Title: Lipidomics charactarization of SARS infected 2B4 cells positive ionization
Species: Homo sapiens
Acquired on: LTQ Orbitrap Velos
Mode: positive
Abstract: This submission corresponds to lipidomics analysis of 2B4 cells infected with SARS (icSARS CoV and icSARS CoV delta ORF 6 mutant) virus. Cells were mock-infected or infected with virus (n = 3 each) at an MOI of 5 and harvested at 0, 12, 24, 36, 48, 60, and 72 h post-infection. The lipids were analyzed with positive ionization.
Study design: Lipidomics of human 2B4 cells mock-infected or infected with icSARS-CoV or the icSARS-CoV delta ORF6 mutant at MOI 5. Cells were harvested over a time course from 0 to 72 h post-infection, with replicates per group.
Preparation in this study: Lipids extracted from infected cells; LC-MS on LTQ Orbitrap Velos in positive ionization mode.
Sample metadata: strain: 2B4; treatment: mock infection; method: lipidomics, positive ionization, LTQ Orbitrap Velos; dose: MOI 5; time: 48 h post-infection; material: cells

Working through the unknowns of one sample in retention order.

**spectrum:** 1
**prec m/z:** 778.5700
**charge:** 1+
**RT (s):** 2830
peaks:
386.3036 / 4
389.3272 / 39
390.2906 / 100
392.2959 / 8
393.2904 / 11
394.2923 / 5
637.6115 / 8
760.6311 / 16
Composition C45H81NO7P+; not identified further. Class: Glycerophospholipids. This scan alone may not settle the call.
Peak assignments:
- 386.3036 C25H40NO2+

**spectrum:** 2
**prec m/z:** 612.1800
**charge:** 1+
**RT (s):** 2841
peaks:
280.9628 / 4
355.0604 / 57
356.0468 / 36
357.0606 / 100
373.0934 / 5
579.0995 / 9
Likely siloxane background ion. This scan alone may not settle the call.

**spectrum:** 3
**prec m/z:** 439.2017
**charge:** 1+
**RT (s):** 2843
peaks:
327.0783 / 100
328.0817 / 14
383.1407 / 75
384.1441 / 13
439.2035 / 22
C26H32O4P+; most likely C26H31O4P as [M+H]+. No structure assigned.
Peak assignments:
- 327.0783 C18H16O4P+
- 383.1407 C22H24O4P+
- 439.2035 precursor
Ranked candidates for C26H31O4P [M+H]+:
- bis(4-tert-butylphenyl) phenyl phosphate, CC(C)(C)c1ccc(OP(=O)(Oc2ccccc2)Oc2ccc(C(C)(C)C)cc2)cc1: 0.30
- bis(2-tert-butylphenyl) phenyl phosphate, CC(C)(C)c1ccccc1OP(=O)(Oc1ccccc1)Oc1ccccc1C(C)(C)C: 0.12
- (2,4-ditert-butylphenyl) diphenyl phosphate, CC(C)(C)c1ccc(OP(=O)(Oc2ccccc2)Oc2ccccc2)c(C(C)(C)C)c1: 0.03
- none of these: 0.55

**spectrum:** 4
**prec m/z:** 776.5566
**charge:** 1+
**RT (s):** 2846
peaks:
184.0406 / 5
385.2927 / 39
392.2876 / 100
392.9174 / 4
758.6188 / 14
Tentative composition C45H79NO7P+.

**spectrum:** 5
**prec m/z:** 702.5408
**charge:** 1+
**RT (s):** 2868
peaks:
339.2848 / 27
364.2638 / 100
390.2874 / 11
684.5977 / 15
Tentative composition C39H77NO7P+. Class: Glycerophospholipids.
Peak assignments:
- 364.2638 C25H34NO+

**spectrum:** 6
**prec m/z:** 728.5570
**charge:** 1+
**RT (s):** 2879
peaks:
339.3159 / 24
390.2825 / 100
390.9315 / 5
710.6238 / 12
Composition C41H79NO7P+; not identified further. This scan alone may not settle the call.

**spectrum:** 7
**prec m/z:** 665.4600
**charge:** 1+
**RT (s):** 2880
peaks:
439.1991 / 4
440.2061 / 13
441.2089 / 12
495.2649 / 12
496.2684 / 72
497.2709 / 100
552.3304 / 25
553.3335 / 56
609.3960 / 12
Tentative composition C42H64O4P+. The selected precursor is its M+2 isotope peak.

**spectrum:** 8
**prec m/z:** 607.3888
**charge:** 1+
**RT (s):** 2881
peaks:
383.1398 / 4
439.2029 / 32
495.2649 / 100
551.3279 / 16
C38H56O4P+; most likely C38H55O4P as [M+H]+. No structure assigned. Class: Organic phosphoric acids and derivatives.
Peak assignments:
- 383.1398 C22H24O4P+
- 439.2029 C26H32O4P+
- 495.2649 C30H40O4P+
- 551.3279 C34H48O4P+
Ranked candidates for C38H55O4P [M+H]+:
- CC(C)(C)c1ccc(OP(=O)(Oc2ccc(C(C)(C)C)cc2C(C)(C)C)Oc2ccc(C(C)(C)C)cc2C(C)(C)C)cc1 (in silico): 0.16
- (2-tert-butylphenyl) bis(2,4-ditert-butylphenyl) phosphate, CC(C)(C)c1ccc(OP(=O)(Oc2ccccc2C(C)(C)C)Oc2ccc(C(C)(C)C)cc2C(C)(C)C)c(C(C)(C)C)c1: 0.04
- none of these: 0.80

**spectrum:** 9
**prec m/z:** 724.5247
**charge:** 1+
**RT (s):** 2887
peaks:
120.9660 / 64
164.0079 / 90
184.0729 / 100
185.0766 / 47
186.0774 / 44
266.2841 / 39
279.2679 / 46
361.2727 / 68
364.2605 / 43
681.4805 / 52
Tentative composition C41H75NO7P+. Class: Glycerophospholipids.
Peak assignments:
- 184.0729 C5H15NO4P+
- 266.2841 C18H36N+
- 279.2679 C19H35O+
- 361.2727 C23H37O3+
- 364.2605 C18H39NO4P+

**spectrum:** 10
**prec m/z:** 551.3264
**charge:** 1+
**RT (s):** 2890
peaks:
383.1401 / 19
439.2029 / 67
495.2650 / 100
C34H48O4P+; most likely C34H47O4P as [M+H]+. No structure assigned.
Peak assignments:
- 383.1401 C22H24O4P+
- 439.2029 C26H32O4P+
- 495.2650 C30H40O4P+
Ranked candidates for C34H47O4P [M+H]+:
- bis(2,4-ditert-butylphenyl) phenyl phosphate, CC(C)(C)c1ccc(OP(=O)(Oc2ccccc2)Oc2ccc(C(C)(C)C)cc2C(C)(C)C)c(C(C)(C)C)c1: 0.14
- CC(C)(C)c1ccc(OP(=O)(Oc2ccc(C(C)(C)C)cc2)Oc2ccc(C(C)(C)C)cc2C(C)(C)C)cc1 (in silico): 0.03
- none of these: 0.83

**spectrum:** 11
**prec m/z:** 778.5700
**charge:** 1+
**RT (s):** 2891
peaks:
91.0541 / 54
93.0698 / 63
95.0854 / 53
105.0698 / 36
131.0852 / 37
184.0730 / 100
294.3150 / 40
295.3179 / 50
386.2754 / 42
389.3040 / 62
Tentative composition C45H81NO7P+. This scan alone may not settle the call.
Peak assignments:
- 91.0541 C7H7+
- 93.0698 C7H9+
- 95.0854 C7H11+
- 105.0698 C8H9+
- 131.0852 C10H11+
- 184.0730 C5H15NO4P+
- 294.3150 C20H40N+
- 389.3040 C25H41O3+

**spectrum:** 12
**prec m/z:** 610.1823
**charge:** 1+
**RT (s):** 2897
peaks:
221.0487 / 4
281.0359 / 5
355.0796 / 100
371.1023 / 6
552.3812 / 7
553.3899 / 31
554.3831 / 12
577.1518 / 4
Likely siloxane background ion. This scan alone may not settle the call.

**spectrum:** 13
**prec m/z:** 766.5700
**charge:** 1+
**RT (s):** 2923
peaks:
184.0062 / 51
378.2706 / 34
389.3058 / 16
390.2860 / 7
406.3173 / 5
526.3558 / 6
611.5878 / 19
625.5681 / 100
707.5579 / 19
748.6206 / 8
Tentative composition C44H81NO7P+.
Peak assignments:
- 389.3058 C25H41O3+
- 625.5681 C39H78O3P+
- 707.5579 C42H78NO5P+•

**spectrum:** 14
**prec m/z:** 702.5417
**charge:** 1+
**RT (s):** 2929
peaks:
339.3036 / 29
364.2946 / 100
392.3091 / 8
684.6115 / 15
Tentative composition C39H77NO7P+. This scan alone may not settle the call.

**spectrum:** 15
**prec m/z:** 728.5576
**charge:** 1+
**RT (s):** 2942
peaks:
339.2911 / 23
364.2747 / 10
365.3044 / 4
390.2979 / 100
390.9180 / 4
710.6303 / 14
Tentative composition C41H79NO7P+. This scan alone may not settle the call.
